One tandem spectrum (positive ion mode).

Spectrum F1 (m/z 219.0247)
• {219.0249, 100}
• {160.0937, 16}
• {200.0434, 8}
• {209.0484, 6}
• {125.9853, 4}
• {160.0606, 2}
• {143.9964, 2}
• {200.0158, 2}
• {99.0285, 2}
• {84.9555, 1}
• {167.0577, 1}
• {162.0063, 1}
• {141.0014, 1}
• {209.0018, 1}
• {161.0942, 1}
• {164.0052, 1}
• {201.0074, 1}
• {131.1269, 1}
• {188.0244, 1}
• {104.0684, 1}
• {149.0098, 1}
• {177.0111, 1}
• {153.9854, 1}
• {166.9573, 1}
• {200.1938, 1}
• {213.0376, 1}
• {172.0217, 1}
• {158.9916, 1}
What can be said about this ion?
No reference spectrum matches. Formula: undetermined. Retention time: 16 s.

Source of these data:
Organism: Citrus sinensis
Acquired on: maXis 4G
Study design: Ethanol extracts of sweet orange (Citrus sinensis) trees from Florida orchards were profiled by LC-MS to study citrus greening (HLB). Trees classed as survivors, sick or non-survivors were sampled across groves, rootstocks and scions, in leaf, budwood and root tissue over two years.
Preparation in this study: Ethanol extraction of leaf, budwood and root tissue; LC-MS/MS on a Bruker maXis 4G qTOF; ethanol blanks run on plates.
Sample metadata: disease rating: 3; genotype: rootstock Swingle; extract: ethanol; material: Roots; setting: orchard grove; strain: Valencia scion
Data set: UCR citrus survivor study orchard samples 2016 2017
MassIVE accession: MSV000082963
